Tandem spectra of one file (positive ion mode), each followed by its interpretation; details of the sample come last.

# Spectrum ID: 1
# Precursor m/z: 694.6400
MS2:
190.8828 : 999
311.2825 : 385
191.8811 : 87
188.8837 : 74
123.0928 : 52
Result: Likely inorganic or metal-containing ion. Retention 7.0 min.

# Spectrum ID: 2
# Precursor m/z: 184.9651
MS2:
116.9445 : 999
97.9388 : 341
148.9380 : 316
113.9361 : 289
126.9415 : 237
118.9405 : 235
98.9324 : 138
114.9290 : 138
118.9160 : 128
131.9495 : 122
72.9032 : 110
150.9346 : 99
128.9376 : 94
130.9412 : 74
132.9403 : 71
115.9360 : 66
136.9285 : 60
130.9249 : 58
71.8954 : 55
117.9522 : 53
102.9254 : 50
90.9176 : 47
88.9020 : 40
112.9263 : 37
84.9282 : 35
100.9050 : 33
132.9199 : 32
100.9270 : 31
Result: Likely inorganic or metal-containing ion. Retention 9.9 min.

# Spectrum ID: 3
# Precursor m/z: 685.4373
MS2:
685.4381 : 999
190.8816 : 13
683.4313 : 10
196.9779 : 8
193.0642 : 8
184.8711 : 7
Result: Ion formula C42H63NaO4P+; adduct and structure open. This ion alone may not settle the call. Retention 7.9 min.

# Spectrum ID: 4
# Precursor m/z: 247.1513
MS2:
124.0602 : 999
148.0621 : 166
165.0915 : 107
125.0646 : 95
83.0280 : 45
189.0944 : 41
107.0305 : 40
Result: No annotation. Retention 6.2 min.

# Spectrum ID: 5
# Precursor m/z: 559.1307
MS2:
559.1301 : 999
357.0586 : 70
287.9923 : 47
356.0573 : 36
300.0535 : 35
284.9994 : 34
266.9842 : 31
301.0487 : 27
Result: Ion formula probably C26H25ClN6NaO3S+. A better scan would help confirm this. Retention 4.9 min.
Candidates for C26H25ClN6O3S [M+Na]+, with the chance of each: N#CCCN(C1CCCC1)S(=O)(=O)c1ccc(Nc2ncc3c(n2)-c2ccc(Cl)cc2NC(=O)C3)cc1 0.08; [C-]#[N+]CCN(C1CCCC1)S(=O)(=O)c1ccc(Nc2ncc3c(n2)-c2ccc(Cl)cc2NC(=O)C3)cc1 0.03; not listed 0.89
Annotated peaks: 357.0586 C22H13O3S+; 559.1301 C26H25ClN6NaO3S+ precursor

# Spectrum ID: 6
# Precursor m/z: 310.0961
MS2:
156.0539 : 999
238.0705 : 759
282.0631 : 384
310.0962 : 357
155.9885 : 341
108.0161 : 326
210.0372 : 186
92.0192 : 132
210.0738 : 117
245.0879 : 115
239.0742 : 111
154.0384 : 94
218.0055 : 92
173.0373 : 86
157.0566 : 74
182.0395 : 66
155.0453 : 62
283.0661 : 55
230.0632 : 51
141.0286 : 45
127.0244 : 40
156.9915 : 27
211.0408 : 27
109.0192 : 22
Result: Mass differences fit C2H4 to 282.0631. Retention 0.3 min.

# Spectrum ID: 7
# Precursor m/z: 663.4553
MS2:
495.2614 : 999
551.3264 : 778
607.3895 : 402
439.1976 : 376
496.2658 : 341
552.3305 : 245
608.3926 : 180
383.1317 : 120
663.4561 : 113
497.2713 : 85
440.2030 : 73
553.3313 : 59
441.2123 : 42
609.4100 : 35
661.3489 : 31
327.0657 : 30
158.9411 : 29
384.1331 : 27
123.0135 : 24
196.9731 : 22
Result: Ion formula C42H64O4P+; adduct and structure open. A better scan would help confirm this. Retention 8.0 min.

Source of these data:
Acquired on: impact HD
This injection: run type: pooled QC
Study: Moorena bouillonii extracts
Tags: Cyanobacterium, Moorena bouillonii
Repository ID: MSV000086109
